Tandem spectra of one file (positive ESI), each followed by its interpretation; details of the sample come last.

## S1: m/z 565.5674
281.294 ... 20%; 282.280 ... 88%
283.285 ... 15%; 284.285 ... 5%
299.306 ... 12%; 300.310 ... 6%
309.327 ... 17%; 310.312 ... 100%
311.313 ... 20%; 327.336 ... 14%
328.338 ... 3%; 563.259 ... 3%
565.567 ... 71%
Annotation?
Composition C36H73N2O2+; not identified further. A better scan would help confirm this. tR 767 s.

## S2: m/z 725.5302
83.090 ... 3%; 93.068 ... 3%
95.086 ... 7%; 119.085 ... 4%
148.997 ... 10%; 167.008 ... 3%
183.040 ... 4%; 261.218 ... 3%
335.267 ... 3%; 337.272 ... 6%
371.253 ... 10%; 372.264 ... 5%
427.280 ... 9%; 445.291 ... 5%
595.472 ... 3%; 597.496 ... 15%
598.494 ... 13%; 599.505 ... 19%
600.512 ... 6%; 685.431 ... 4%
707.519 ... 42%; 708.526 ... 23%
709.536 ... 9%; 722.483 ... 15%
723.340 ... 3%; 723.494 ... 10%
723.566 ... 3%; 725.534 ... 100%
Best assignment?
Precursor loses H2O to 707.519. Fragments with one fitting formula: 95.086 C7H11+. tR 767 s.

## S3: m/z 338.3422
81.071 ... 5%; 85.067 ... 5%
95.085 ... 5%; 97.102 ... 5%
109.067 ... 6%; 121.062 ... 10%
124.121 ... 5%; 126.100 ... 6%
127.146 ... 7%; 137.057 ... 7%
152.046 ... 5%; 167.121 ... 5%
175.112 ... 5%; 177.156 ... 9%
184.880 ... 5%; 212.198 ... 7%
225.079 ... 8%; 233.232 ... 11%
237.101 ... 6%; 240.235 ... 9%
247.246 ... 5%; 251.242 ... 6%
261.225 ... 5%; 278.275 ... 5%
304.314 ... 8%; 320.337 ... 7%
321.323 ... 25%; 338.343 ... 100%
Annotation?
Tentative composition C22H44NO+. A better scan would help confirm this. tR 759 s.

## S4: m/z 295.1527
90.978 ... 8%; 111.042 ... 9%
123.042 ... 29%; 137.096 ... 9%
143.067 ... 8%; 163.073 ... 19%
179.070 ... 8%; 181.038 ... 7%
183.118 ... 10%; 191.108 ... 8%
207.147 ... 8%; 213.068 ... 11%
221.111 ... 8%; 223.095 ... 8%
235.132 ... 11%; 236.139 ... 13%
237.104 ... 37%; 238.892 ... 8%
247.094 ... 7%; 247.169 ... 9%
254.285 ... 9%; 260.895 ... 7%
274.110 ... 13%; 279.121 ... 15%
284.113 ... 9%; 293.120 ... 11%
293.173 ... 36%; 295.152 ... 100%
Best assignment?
Tentative composition C14H24NaO5+. A better scan would help confirm this. tR 771 s.

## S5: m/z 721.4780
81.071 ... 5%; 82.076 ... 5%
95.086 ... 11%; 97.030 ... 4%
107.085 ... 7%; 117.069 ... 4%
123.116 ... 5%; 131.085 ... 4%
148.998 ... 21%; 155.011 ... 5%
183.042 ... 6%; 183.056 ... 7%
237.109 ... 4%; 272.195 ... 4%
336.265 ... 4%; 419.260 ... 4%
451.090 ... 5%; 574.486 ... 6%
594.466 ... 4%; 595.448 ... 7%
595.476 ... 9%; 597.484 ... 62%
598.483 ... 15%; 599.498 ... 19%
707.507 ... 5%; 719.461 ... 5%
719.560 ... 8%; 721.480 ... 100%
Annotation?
Likely the lipid PA 36:3 (C39H71O8P, [M+Na]+). Estimated probability 0.75. tR 762 s.
Peak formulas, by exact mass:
721.480 C39H71NaO8P+ precursor
597.484 C37H66NaO4+
237.109 C11H18NaO4+
148.998 C2H7NaO4P+
131.085 C10H11+
117.069 C9H9+
107.085 C8H11+
95.086 C7H11+
81.071 C6H9+

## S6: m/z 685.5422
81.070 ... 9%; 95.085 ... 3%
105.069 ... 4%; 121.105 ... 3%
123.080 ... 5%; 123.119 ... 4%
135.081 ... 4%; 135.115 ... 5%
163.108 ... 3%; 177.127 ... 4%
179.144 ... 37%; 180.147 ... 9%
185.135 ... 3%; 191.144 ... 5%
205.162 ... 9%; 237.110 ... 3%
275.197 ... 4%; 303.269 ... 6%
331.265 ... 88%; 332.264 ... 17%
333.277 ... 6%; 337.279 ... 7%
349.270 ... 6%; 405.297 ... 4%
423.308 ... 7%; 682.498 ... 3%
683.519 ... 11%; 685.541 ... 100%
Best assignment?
Tentative composition C43H73O6+. A better scan would help confirm this. Estimated probability 0.81. tR 766 s.
Peak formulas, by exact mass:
685.541 C43H73O6+ precursor
331.265 C22H35O2+
303.269 C21H35O+
179.144 C12H19O+
177.127 C12H17O+
135.081 C9H11O+
123.080 C8H11O+
105.069 C8H9+
81.070 C6H9+

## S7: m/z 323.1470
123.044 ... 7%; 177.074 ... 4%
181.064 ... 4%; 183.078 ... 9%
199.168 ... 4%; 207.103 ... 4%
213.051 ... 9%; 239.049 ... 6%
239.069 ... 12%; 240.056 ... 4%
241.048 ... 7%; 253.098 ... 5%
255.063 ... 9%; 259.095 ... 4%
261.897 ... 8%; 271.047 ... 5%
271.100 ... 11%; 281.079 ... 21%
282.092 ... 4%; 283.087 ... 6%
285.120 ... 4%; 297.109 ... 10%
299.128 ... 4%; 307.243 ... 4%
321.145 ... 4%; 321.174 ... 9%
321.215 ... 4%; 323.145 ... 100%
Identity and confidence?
Fragments with one fitting formula: 123.044 C7H7O2+. tR 765 s.

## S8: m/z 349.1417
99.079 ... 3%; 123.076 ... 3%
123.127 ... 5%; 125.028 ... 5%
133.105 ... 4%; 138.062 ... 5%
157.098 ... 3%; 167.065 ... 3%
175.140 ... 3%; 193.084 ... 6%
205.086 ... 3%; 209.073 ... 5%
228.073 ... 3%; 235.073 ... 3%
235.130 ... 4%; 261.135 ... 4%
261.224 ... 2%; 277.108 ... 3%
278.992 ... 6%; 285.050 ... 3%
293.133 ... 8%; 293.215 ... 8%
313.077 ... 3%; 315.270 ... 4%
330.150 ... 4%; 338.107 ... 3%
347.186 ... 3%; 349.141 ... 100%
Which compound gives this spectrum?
Tentative composition C20H22NaO4+. A better scan would help confirm this. tR 768 s.

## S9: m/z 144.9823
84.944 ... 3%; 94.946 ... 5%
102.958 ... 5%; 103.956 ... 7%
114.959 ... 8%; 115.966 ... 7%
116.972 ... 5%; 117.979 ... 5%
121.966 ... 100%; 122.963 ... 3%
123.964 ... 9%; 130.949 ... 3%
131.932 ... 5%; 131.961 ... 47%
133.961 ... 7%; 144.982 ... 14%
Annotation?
Likely inorganic or metal-containing ion. Estimated probability 0.80. tR 763 s.

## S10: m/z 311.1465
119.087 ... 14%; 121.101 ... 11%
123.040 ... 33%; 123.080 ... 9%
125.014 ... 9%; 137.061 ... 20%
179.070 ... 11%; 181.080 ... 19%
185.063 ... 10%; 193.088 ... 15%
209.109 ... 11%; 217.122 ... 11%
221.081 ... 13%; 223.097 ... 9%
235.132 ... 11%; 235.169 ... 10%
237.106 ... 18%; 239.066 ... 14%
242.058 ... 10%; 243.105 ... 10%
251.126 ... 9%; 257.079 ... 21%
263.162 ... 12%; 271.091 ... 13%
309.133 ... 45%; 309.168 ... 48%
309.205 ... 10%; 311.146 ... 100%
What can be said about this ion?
Tentative composition C14H24NaO6+. A better scan would help confirm this. tR 765 s.

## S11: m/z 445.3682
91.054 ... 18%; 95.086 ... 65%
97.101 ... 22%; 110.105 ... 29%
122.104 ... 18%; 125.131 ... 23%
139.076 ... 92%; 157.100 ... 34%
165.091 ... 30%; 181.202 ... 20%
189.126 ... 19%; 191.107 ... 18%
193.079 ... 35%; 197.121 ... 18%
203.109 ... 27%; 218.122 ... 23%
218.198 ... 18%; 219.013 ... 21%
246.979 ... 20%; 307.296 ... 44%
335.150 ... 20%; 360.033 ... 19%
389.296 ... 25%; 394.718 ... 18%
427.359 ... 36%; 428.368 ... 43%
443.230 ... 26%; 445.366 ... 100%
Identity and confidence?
Composition C29H49O3+; not identified further. tR 759 s.

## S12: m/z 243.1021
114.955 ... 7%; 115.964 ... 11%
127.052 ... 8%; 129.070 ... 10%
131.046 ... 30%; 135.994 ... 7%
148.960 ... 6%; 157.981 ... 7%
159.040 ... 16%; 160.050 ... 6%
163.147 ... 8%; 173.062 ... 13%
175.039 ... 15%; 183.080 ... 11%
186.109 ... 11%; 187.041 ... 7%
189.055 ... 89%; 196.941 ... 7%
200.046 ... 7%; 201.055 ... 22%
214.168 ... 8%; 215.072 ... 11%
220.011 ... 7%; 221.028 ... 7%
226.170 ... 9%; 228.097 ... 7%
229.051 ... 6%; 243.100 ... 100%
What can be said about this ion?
Composition C15H15O3+; not identified further. Class: Coumarins and derivatives. Estimated probability 0.99. tR 762 s.
Possible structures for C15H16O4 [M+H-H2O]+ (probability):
0.30 Auraptenol, C=C(C)C(O)Cc1c(OC)ccc2ccc(=O)oc12
0.05 Micromarin F, COc1ccc2ccc(=O)oc2c1CC=C(C)CO
0.65 something else
Peak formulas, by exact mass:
243.100 C15H15O3+ precursor
201.055 C12H9O3+
189.055 C11H9O3+
183.080 C13H11O+
175.039 C10H7O3+
129.070 C10H9+

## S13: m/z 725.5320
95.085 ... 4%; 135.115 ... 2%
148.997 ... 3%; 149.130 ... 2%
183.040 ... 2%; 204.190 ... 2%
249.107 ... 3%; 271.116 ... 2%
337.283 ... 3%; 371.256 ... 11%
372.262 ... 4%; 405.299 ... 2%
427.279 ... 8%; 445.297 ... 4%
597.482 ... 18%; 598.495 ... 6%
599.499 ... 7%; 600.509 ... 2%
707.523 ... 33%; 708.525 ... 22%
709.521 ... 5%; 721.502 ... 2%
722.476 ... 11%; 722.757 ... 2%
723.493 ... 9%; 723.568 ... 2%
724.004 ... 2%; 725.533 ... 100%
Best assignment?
Precursor loses H2O to 707.523. Fragments with one fitting formula: 95.085 C7H11+. tR 768 s.

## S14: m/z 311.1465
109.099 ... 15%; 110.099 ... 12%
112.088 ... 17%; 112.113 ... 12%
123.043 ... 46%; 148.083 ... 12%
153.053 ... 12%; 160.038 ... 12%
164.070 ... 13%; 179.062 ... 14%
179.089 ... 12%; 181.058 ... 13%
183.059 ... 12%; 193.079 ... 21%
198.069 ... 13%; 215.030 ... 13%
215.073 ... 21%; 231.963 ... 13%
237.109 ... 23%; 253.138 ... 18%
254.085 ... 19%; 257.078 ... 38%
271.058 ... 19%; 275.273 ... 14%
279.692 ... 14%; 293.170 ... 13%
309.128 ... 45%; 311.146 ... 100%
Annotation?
Tentative composition C14H24NaO6+. A better scan would help confirm this. Some main peaks are unassigned, so the spectrum may be mixed. tR 772 s.

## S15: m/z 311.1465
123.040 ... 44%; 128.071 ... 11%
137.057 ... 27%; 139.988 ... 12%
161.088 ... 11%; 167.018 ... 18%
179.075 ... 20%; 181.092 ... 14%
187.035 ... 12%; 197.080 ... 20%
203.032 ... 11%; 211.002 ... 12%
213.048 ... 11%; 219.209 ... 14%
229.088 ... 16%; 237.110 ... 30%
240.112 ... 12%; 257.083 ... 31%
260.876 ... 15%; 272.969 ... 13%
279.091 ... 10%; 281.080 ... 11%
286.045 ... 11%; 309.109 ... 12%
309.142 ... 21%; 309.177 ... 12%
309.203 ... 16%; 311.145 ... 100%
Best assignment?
Tentative composition C14H24NaO6+. A better scan would help confirm this. Some main peaks are unassigned, so the spectrum may be mixed. tR 771 s.

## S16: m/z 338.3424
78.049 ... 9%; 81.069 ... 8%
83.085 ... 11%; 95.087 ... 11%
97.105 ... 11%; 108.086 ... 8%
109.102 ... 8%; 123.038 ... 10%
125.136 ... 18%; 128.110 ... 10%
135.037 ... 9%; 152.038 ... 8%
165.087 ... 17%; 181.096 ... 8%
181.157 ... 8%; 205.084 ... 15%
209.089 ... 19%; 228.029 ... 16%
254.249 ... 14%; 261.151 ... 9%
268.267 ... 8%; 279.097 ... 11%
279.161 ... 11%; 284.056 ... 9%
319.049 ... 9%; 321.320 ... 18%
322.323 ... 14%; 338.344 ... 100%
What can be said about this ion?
Tentative composition C22H44NO+. A better scan would help confirm this. tR 763 s.

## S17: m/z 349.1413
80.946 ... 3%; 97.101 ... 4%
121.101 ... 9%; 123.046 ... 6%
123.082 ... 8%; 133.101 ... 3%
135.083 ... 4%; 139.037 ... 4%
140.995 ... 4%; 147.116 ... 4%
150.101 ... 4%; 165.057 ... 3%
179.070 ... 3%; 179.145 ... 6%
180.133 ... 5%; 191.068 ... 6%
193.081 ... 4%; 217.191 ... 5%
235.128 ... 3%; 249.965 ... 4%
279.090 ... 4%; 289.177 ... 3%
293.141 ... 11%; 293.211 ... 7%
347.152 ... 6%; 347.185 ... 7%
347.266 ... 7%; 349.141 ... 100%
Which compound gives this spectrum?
Tentative composition C20H22NaO4+. A better scan would help confirm this. tR 770 s.

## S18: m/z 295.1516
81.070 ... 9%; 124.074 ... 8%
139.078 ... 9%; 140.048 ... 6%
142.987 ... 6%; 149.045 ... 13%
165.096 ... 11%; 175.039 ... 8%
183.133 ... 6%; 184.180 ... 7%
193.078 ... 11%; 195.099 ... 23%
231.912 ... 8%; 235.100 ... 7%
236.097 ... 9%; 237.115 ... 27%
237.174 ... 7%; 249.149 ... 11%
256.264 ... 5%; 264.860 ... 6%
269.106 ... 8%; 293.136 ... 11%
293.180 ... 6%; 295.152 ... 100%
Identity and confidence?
Tentative composition C14H24NaO5+. A better scan would help confirm this. tR 772 s.

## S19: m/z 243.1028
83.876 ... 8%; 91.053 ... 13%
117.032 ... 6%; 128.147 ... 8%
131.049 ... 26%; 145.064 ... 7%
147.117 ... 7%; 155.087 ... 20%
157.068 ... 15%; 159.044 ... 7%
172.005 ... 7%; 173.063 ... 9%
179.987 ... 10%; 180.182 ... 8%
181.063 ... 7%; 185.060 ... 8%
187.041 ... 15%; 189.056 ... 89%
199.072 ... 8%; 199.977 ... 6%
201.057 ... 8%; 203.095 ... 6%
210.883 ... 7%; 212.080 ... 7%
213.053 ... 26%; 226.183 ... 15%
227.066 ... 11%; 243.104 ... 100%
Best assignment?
Precursor loses C4H8 to 187.041. tR 763 s.

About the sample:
Organism: Citrus sinensis
Acquired on: maXis 4G
Preparation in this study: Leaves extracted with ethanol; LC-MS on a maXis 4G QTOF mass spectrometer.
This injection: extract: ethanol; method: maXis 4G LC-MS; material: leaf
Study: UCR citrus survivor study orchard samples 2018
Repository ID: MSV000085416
